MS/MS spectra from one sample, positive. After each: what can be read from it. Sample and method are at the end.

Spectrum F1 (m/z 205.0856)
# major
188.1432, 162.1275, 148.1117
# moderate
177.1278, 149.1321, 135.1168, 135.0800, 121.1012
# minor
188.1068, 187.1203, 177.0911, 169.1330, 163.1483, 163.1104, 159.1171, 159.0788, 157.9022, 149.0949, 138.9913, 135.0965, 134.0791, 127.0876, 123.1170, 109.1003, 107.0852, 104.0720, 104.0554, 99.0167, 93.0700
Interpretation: Tentative composition C12H13O3+. The call may need more than this one scan. Retention 66.3 min.

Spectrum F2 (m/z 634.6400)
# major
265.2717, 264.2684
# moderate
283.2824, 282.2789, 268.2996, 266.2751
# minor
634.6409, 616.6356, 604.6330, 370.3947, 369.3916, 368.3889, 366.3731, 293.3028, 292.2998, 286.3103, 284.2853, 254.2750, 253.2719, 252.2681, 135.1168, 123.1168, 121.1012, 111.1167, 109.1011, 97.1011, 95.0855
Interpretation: Tentative composition C42H82NO2+. What was isolated is the M+2 isotope of that ion. Retention 66.1 min.

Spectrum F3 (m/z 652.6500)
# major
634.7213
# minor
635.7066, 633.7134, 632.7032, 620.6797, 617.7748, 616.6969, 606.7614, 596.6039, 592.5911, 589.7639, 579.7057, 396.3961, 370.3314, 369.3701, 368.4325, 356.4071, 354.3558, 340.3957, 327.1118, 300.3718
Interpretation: Tentative composition C42H84NO3+. What was isolated is the M+2 isotope of that ion. Retention 66.1 min.

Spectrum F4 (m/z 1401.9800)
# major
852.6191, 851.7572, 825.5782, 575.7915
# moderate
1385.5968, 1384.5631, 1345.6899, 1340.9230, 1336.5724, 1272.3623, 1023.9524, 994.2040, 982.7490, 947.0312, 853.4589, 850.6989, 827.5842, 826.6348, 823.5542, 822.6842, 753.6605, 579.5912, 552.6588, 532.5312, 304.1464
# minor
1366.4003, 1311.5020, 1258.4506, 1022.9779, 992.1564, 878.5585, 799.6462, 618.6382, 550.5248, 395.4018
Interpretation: Tentative composition C77H143O17P2+. Another ion of the same compound would help confirm this. Much of the strong signal is not assigned to this ion. Retention 66.6 min.

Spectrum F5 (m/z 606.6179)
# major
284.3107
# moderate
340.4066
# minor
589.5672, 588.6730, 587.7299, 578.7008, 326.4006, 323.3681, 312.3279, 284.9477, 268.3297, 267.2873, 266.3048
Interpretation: Tentative composition C40H80NO2+. This scan alone may not settle the call. Much of the strong signal is not assigned to this ion. Retention 66.5 min.

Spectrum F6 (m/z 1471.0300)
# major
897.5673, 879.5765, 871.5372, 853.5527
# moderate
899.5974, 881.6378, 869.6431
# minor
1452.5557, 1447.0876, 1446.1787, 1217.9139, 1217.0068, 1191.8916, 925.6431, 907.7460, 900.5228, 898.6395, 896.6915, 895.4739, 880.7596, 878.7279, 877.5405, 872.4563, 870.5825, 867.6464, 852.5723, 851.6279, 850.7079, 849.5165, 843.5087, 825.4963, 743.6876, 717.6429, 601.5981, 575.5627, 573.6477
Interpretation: Tentative composition C81H150NO17P2+. Another ion of the same compound would help confirm this. Much of the strong signal is not assigned to this ion. Retention 66.6 min.

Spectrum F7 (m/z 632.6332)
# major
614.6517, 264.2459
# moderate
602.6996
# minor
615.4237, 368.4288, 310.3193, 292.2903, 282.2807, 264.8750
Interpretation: Composition C42H82NO2+; not identified further. This scan alone may not settle the call. Much of the strong signal is not assigned to this ion. Retention 66.0 min.

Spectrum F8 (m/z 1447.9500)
# major
274.9688 [C3H10NaO9P2+]
# moderate
601.5181, 599.5027, 575.5021, 573.4868
# minor
875.4750, 847.4483, 627.5319, 593.2272, 585.2176, 547.4722, 265.2524, 263.2361, 256.9580 [C3H8NaO8P2+], 237.2209 [C16H29O+], 195.0023, 176.9919, 163.1477, 149.1322, 137.1317, 135.1166, 123.1167, 121.1010 [C9H13+], 111.1167, 109.1010, 107.0851, 97.1011, 95.0854 [C7H11+], 93.0698
Interpretation: Tentative composition C79H142NaO17P2+. Retention 66.0 min.

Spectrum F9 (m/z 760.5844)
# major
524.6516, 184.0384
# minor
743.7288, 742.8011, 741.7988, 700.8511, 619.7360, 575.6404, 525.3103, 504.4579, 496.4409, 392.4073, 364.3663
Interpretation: Tentative composition C42H83NO8P+. This scan alone may not settle the call. Retention 65.9 min.

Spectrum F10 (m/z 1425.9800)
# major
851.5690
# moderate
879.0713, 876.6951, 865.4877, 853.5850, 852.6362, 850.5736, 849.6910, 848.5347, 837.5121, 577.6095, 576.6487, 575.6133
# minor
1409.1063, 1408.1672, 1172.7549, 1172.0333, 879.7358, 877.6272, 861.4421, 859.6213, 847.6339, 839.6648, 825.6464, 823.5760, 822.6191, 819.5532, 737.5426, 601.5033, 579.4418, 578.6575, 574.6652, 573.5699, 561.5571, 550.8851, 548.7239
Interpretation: Tentative composition C77H144NaO17P2+. This scan alone may not settle the call. Much of the strong signal is not assigned to this ion. Retention 65.9 min.

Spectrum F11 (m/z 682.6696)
# major
664.6597 [C43H86NO3+]
# moderate
646.6490 [C43H84NO2+], 328.3206 [C20H42NO2+], 318.2998 [C18H40NO3+], 310.3099 [C20H40NO+], 300.2893 [C18H38NO2+], 292.2993 [C20H38N+], 282.2787 [C18H36NO+], 264.2681 [C18H34N+]
# minor
628.6384, 551.5956, 398.3627, 382.4034 [C25H52NO+], 354.3725 [C23H48NO+], 346.3308 [C20H44NO3+], 332.3150, 314.3049, 311.2939, 296.2942, 293.2834 [C20H37O+], 280.2997, 278.2840, 270.2795, 265.2520 [C18H33O+], 252.2681, 135.1167, 123.1166, 121.1008, 111.1167, 109.1010, 97.1011, 95.0854
Interpretation: Likely formula C43H87NO4 ([M+H]+, ion C43H88NO4+). Likely class: Sphingolipids. Retention 66.0 min.

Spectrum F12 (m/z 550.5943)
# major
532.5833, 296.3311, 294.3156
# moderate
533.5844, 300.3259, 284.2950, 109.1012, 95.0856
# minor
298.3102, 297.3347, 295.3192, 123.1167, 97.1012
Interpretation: Neutral losses: H2O to 532.5833. By mass alone: 123.1167 C9H15+, 109.1012 C8H13+, 97.1012 C7H13+, 95.0856 C7H11+. Retention 66.2 min.

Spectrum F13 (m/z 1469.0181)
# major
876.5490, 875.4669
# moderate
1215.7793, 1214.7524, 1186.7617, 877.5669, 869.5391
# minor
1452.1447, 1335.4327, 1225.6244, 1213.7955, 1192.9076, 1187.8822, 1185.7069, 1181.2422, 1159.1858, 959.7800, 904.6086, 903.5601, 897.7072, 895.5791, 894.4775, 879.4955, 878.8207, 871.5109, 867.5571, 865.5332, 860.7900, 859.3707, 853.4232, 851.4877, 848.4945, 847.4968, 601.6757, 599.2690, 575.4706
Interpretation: Tentative composition C81H148NO17P2+. Much of the strong signal is not assigned to this ion. Retention 66.2 min.

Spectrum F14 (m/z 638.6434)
# major
620.6335 [C41H82NO2+]
# moderate
354.3729 [C23H48NO+], 284.2946 [C18H38NO+], 266.2841 [C18H36N+]
# minor
602.6232 [C41H80NO+], 302.3051 [C18H40NO2+], 254.2839, 109.1012, 95.0855
Interpretation: Likely the lipid Cer 41:0;O2 (C41H83NO3, [M+H]+). Retention 65.8 min.

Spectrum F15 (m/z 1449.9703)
# major
274.9690 [C3H10NaO9P2+]
# moderate
601.5187, 575.5026
# minor
875.4800, 849.4600, 629.5515, 603.5343, 595.2416, 585.2185, 573.4874, 547.4709, 265.2521 [C18H33O+], 263.2372, 256.9583 [C3H8NaO8P2+], 247.2413, 237.2209, 219.2102, 195.0025, 176.9921, 163.1478, 149.1323, 137.1323, 135.1166, 123.1165, 121.1011, 111.1169, 109.1011, 97.1011, 95.0855 [C7H11+], 93.0700
Interpretation: Tentative composition C79H144NaO17P2+. Retention 66.4 min.

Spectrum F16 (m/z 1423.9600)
# major
575.5022, 274.9688 [C3H10NaO9P2+]
# minor
849.4644, 603.5337, 601.5166, 595.2408, 585.2177, 549.4866, 547.4715, 265.2517 [C18H33O+], 256.9580 [C3H8NaO8P2+], 247.2422, 237.2207 [C16H29O+], 219.2106, 195.0023, 176.9920, 163.1475, 149.1320, 137.1322, 135.1165 [C10H15+], 123.1166, 121.1009, 111.1167, 109.1011, 107.0853, 97.1011, 95.0854 [C7H11+], 93.0698
Interpretation: A weak lead: CL 68:4, C77H142O17P2, [M+Na]+. Retention 66.7 min.

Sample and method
Organism or sample type: Homo sapiens
Instrument: LTQ Orbitrap Velos
Treatment: icMERS-CoV infection
Method: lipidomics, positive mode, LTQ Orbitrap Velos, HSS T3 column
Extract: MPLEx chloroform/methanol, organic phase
Material: primary human airway epithelial cells
Time: 0 h
Title: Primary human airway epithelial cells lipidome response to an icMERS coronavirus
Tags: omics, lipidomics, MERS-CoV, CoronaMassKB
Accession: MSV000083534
